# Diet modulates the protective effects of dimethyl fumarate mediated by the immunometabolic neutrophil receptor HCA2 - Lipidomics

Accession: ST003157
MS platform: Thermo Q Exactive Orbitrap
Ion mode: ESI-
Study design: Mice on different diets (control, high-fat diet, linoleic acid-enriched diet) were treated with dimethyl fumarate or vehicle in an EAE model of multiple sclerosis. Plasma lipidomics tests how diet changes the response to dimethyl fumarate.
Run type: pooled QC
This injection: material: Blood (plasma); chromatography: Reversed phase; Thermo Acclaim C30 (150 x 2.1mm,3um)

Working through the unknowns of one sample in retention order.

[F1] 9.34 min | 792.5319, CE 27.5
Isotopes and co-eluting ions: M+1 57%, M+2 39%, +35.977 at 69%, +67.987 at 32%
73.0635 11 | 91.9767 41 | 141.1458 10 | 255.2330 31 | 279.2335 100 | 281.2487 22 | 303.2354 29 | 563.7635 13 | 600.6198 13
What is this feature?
A weak lead: PC 34:2, C42H80NO8P, [M+Cl]-. (p = 0.52).
Peaks:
  255.2330 C16H31O2-
  279.2335 C18H31O2-
  281.2487 C18H33O2-
  303.2354 C20H31O2-

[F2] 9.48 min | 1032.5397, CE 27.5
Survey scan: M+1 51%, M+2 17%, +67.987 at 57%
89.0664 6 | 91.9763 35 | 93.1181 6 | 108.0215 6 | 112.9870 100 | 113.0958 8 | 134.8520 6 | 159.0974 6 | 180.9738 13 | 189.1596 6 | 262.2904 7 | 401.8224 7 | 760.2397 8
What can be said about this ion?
Best ion formula, uncertain: C50H82NO21-. A better scan would help confirm this.

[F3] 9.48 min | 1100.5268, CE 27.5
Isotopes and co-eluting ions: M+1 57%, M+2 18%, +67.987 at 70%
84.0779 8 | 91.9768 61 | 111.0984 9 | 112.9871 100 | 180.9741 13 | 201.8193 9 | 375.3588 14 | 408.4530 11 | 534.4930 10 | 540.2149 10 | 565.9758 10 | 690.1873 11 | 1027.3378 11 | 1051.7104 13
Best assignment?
Best ion formula, uncertain: C51H83NNaO23-. Another ion of the same compound would help confirm this.

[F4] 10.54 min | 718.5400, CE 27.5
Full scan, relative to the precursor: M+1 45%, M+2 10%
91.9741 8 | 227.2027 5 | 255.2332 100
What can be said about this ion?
Likely the lipid PE 34:0 (C39H78NO8P, [M-H]-). (p = 0.88).
Peaks:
  227.2027 C14H27O2-
  255.2332 C16H31O2-

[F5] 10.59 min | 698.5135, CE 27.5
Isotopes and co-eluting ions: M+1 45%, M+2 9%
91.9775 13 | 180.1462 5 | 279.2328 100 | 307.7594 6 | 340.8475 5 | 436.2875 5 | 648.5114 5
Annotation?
C39H73NO7P-; most likely C39H74NO7P as [M-H]-. No structure assigned. (p = 0.71).
Peaks:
  279.2328 C18H31O2-
  436.2875 C21H43NO6P-

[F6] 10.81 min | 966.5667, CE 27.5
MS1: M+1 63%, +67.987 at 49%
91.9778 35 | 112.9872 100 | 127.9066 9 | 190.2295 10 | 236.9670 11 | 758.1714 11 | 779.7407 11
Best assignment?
Best ion formula, uncertain: C49H84F3NO12P-. Another ion of the same compound would help confirm this. (p = 0.71).
Peaks:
  112.9872 C2F3O2-

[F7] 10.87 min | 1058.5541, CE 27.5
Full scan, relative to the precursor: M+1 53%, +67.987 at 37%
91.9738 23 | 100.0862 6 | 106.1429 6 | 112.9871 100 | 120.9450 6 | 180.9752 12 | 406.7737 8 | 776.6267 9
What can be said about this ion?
Best ion formula, uncertain: C50H72N15O11-.

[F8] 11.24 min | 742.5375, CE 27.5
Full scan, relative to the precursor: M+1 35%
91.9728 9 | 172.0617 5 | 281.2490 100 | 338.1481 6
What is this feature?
C41H77NO8P-; most likely C41H78NO8P as [M-H]-. No structure assigned. Class: Glycerophospholipids. (p = 0.86).
Peaks:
  172.0617 C7H10NO4-
  281.2490 C18H33O2-

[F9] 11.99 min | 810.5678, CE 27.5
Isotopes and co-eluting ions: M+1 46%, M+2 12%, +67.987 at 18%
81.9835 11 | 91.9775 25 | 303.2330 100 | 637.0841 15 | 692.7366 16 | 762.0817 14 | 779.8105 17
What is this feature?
Best ion formula, uncertain: C45H81NO9P-. (p = 0.59).
Peaks:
  303.2330 C20H31O2-

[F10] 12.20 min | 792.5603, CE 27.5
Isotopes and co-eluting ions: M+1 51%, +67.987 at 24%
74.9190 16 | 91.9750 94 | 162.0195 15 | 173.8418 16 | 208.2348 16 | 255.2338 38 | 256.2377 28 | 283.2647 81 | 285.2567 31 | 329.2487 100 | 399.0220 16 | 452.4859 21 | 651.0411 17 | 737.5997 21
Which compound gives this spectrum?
C45H79NO8P-; most likely C45H80NO8P as [M-H]-. No structure assigned. A better scan would help confirm this. (p = 0.91).
Peaks:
  255.2338 C16H31O2-
  283.2647 C18H35O2-
  329.2487 C22H33O2-
  452.4859 C30H62NO-

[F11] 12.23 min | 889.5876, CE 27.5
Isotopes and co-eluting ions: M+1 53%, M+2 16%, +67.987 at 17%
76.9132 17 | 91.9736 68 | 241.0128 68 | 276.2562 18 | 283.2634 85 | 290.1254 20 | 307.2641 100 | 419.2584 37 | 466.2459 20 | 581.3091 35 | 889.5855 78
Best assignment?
Likely the lipid PI 38:2 (C47H87O13P, [M-H]-). A better scan would help confirm this. (p = 0.79).
Peaks:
  241.0128 C6H10O8P-
  283.2634 C18H35O2-
  307.2641 C20H35O2-
  581.3091 C27H50O11P-
  889.5855 C47H86O13P- precursor

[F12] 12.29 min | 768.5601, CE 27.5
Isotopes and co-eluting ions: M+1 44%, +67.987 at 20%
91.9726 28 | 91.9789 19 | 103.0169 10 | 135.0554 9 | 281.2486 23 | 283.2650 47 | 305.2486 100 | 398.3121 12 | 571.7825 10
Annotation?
C43H79NO8P-; most likely C43H80NO8P as [M-H]-. No structure assigned. Class: Glycerophospholipids. (p = 0.89).
Peaks:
  281.2486 C18H33O2-
  283.2650 C18H35O2-
  305.2486 C20H33O2-

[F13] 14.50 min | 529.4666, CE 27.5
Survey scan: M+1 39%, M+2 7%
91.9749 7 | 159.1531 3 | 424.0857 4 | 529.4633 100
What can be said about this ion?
Best ion formula, uncertain: C35H61O3-. A better scan would help confirm this.

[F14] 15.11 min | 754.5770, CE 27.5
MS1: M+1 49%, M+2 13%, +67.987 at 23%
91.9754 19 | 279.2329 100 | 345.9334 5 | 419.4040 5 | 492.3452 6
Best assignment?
Likely the lipid PE O-38:3 (C43H82NO7P, [M-H]-). (p = 0.81).
Peaks:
  279.2329 C18H31O2-
  492.3452 C25H51NO6P-

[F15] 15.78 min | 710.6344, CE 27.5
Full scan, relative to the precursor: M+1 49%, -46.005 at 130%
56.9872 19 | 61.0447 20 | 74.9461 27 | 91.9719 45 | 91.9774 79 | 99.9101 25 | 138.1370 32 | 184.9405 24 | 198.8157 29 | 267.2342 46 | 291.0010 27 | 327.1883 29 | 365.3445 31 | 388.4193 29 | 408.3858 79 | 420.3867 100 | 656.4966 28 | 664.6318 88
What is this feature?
Composition C43H84NO6-; not identified further. Another ion of the same compound would help confirm this. Much of the strong signal is not assigned to this ion.

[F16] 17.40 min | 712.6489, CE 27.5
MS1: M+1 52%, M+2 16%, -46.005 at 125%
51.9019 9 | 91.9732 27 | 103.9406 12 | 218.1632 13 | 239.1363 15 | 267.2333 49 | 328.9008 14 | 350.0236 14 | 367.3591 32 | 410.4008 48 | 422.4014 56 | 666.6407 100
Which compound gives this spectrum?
Best ion formula, uncertain: C43H86NO6-. Another ion of the same compound would help confirm this. (p = 0.89).
Peaks:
  267.2333 C17H31O2-
  367.3591 C24H47O2-
  410.4008 C26H52NO2-
  422.4014 C27H52NO2-
  666.6407 C42H84NO4-

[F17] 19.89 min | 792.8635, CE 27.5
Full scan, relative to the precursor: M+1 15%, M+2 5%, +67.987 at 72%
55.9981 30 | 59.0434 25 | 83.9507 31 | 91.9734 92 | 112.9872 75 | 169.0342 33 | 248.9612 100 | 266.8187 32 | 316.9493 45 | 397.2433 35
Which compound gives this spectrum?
Likely salt cluster ion: C12H12O24Na11-. (p = 0.64)

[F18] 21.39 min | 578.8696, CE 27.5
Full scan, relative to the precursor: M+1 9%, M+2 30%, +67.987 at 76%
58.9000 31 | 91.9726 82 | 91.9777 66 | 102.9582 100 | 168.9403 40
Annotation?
Reads as inorganic or metal-containing ion. (p = 0.65)

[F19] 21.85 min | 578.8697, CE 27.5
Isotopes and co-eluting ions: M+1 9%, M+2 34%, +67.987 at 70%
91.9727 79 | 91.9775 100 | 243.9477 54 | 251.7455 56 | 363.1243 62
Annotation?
Reads as inorganic or metal-containing ion. (p = 0.65)

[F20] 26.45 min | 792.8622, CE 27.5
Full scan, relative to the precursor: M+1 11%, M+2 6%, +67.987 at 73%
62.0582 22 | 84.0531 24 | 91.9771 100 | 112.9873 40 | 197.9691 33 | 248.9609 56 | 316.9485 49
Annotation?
Likely salt cluster ion: C12H12O24Na11-. (p = 0.64)

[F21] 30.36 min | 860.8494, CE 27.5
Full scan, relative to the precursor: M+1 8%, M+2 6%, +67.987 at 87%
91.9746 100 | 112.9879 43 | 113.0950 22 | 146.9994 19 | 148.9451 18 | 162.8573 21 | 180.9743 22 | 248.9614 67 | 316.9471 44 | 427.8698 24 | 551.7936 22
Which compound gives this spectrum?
Likely salt cluster ion: C13H13O26Na12-. (p = 0.68)

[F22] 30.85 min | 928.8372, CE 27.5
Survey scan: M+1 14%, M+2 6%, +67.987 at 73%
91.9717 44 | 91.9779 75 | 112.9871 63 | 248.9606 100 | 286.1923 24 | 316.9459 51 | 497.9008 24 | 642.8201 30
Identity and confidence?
Likely salt cluster ion: C14H14O28Na13-. (p = 0.69)

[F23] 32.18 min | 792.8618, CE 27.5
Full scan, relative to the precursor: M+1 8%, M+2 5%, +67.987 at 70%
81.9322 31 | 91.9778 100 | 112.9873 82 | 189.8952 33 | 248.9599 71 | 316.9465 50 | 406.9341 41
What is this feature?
Likely salt cluster ion: C12H12O24Na11-. (p = 0.64)
